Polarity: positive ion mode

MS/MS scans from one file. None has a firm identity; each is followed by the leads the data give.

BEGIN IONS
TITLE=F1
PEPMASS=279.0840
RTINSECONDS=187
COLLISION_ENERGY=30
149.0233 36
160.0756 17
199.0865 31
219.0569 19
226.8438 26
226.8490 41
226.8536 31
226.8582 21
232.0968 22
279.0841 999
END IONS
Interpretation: Formula: undetermined. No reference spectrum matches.

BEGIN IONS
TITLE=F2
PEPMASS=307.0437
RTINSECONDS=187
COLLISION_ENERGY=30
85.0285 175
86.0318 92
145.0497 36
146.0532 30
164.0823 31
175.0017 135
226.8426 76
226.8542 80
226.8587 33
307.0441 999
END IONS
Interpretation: Losses from the precursor: C5H8O4 to 175.0017. Low-mass fragments fit 145.0497 C6H9O4+, 85.0285 C4H5O2+. Formula: undetermined. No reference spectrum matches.

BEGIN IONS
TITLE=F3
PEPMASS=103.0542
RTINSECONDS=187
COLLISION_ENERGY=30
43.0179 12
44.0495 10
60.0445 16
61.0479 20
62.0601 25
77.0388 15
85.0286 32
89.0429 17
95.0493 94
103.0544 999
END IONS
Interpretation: The ion is C8H7+. Possibly formed in the source.

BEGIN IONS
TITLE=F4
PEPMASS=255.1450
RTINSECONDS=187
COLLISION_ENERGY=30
84.0558 94 C3H6N3+
84.0809 82 C5H10N+
91.0543 75 C7H7+
112.0869 50 C5H10N3+
134.0964 71 C9H12N+
150.1026 150 C8H12N3+
168.1131 50 C8H14N3O+ loss of C3H5NO2
213.1344 57 C9H17N4O2+ loss of C2H2O
226.8446 56
255.1455 999 C11H19N4O3+ (precursor)
END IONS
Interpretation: Ion formula probably C11H19N4O3+.

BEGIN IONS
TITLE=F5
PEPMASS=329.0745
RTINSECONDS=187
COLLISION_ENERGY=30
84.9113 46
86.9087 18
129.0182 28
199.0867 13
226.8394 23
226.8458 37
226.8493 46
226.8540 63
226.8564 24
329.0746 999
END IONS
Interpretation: Low-mass fragments fit 129.0182 C5H5O4+. Formula: undetermined. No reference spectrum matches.

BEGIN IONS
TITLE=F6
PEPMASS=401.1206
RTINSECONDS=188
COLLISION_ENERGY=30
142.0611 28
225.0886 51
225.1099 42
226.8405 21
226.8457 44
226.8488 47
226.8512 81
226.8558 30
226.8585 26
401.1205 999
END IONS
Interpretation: Losses from the precursor: C6H8O6 to 225.0886. Low-mass fragments fit 142.0611 C5H8N3O2+. Formula: undetermined. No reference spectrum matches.

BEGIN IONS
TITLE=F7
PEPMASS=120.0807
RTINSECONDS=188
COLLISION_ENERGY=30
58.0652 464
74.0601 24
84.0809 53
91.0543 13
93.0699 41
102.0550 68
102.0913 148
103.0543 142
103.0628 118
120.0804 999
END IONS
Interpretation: The ion is C8H10N+. Possibly formed in the source.

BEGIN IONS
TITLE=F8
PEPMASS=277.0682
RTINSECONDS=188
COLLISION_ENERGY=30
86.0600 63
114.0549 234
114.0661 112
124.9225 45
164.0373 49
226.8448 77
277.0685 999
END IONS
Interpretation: Low-mass fragments fit 114.0661 C4H8N3O+, 114.0549 C5H8NO2+, 86.0600 C4H8NO+. Formula: undetermined. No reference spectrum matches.

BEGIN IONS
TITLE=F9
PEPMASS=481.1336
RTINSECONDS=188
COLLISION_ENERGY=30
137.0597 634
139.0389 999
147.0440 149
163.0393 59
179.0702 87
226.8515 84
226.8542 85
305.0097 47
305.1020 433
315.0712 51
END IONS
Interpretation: Losses from the precursor: C6H8O6 to 305.1020. Candidate ion formulas, none certain: C22H25O12+, score 0.88. If right, neutral C22H24O12, [M+H]+. Under C22H25O12+: fragment formulas: 315.0712 C13H15O9+, 305.1020 C16H17O6+, 179.0702 C10H11O3+, 163.0393 C9H7O3+, 147.0440 C9H7O2+, 139.0389 C7H7O3+, 137.0597 C8H9O2+. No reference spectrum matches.

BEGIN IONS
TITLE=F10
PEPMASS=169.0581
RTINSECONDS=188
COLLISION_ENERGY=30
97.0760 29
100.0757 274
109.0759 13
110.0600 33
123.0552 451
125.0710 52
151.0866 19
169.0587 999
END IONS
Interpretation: The ion is C5H10N2NaO3+. Another ion of the same compound would help confirm this.

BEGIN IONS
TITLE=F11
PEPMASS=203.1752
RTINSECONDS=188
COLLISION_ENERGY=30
72.0445 56 C3H6NO+
84.0808 35
85.0649 153 C5H9O+
100.0757 999 C5H10NO+
102.0913 356 C5H12NO+
125.1073 32
126.0913 112 C7H12NO+ loss of C3H11NO
144.1019 453 C7H14NO2+ loss of C3H9N
185.1284 43
203.1750 528 C10H23N2O2+ (precursor)
END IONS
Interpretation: Likely formula C10H22N2O2 ([M+H]+, ion C10H23N2O2+).

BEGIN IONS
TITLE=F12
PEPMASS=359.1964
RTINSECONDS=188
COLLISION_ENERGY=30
160.0756 23 C10H10NO+
172.0757 20 C11H10NO+
226.8379 17
226.8415 25
226.8545 42
226.8575 22
253.1338 39 C16H17N2O+
323.1756 28 C20H23N2O2+ loss of 2 H2O
341.1864 35 C20H25N2O3+ loss of H2O
359.1965 999 C20H27N2O4+ (precursor)
END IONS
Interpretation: Likely formula C20H26N2O4 ([M+H]+, ion C20H27N2O4+).
Structure candidates for C20H26N2O4 [M+H]+, most likely first: COc1ccc2nccc(C(O)C3CC4CCN3CC4C(O)CO)c2c1, p=0.42; none of these, p=0.58

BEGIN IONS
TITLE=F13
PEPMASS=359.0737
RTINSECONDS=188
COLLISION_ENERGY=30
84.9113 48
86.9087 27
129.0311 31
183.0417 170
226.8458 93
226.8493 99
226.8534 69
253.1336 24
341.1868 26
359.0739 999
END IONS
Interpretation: Losses from the precursor: C6H8O6 to 183.0417. Formula: undetermined. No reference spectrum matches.

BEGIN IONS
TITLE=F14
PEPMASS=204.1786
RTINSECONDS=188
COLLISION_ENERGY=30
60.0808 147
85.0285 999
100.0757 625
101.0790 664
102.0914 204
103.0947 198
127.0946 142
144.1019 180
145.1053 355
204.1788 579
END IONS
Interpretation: The ion is C10H23N2O2+. The selected precursor is its M+1 isotope peak.

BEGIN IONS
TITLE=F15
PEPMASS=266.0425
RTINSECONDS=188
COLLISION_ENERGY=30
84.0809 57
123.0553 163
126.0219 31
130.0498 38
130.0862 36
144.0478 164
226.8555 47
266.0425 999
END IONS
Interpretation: The ion is C10H13KNO5+. Another ion of the same compound would help confirm this.

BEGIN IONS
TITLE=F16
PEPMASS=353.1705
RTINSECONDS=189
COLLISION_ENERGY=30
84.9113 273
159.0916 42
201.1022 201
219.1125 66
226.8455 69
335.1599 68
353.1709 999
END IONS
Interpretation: Losses from the precursor: H2O to 335.1599. Low-mass fragments fit 159.0916 C10H11N2+. Possible markers: 159.0916 (tryptophan immonium). Formula: undetermined. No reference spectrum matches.

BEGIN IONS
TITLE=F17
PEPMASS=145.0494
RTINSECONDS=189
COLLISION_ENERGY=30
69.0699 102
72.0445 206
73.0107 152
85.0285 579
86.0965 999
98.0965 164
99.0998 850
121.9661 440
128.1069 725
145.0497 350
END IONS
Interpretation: Losses from the precursor: C2H4O2 to 85.0285. Low-mass fragments fit 85.0285 C4H5O2+, 72.0445 C3H6NO+, 69.0699 C5H9+. Formula: undetermined. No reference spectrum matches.

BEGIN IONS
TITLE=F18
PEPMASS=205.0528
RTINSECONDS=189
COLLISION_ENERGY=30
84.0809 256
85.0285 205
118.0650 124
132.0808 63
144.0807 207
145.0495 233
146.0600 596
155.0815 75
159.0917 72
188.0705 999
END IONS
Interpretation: Low-mass fragments fit 145.0495 C6H9O4+, 144.0807 C10H10N+, 118.0650 C8H8N+, 85.0285 C4H5O2+. Formula: undetermined. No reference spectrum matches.

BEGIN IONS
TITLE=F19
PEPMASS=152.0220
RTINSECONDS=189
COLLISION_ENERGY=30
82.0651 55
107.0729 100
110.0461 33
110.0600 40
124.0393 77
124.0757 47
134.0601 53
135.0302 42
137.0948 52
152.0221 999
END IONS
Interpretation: Formula: undetermined. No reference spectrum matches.

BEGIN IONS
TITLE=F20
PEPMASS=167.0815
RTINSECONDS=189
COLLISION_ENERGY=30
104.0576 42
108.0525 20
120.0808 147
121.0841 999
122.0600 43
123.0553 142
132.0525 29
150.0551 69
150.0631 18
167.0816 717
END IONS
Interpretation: Low-mass fragments fit 123.0553 C6H7N2O+, 120.0808 C8H10N+. Formula: undetermined. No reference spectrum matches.

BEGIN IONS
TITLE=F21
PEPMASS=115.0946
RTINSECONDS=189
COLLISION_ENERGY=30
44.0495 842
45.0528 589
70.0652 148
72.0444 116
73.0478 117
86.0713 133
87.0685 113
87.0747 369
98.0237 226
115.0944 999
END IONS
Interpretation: The ion is C6H12NO+. The selected precursor is its M+1 isotope peak.

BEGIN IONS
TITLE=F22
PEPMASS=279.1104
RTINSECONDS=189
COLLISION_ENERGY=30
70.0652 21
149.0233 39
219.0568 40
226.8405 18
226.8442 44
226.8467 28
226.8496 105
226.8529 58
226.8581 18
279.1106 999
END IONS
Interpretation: Low-mass fragments fit 70.0652 C4H8N+. Possible markers: 70.0652 (proline immonium). Formula: undetermined. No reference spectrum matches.

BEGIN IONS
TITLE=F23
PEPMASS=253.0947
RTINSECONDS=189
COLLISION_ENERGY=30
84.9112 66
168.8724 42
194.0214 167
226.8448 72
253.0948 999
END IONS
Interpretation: Ion formula probably C10H18KN2O3+. Another ion of the same compound would help confirm this.

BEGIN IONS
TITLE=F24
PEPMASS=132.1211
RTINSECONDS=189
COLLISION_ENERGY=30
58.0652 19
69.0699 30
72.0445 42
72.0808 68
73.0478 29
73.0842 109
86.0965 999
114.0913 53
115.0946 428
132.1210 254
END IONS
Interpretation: [M+H]+ of C6H14N2O: N-acetylputrescine, CC(=O)NCCCCN. Class: Carboximidic acids and derivatives. The selected precursor is its M+1 isotope peak.

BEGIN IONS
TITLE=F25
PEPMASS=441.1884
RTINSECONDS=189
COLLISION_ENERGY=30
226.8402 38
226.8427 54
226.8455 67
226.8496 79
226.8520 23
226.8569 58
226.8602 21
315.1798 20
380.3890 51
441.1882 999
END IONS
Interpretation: Formula: undetermined. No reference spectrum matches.

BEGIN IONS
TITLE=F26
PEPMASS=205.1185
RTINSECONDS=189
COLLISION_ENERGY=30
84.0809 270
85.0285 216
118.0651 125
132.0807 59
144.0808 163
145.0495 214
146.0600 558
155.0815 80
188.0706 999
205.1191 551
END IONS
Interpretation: Low-mass fragments fit 145.0495 C6H9O4+, 85.0285 C4H5O2+, 84.0809 C5H10N+. Possible markers: 84.0809 (lysine or pipecolate immonium). Formula: undetermined. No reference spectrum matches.

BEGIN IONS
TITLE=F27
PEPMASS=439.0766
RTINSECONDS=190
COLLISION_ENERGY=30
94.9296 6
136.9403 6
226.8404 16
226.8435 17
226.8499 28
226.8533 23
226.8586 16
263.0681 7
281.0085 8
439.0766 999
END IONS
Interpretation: Likely inorganic or metal-containing ion.

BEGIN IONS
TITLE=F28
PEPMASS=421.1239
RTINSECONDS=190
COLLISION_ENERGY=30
199.0865 24
200.0705 12
226.8406 15
226.8447 30
226.8498 26
226.8550 20
226.8591 12
227.0814 836 C13H11N2O2+
245.0920 999 C13H13N2O3+
421.1239 365 C19H21N2O9+ (precursor)
END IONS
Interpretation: Ion formula probably C19H21N2O9+.

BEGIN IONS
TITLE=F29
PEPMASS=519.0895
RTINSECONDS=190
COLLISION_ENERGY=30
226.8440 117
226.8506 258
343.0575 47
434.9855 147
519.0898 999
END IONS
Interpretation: Likely inorganic or metal-containing ion.

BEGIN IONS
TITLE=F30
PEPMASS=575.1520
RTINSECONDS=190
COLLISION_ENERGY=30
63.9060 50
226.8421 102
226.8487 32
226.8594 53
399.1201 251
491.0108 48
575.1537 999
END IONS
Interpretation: The ion is C26H32KO12+. Another ion of the same compound would help confirm this.
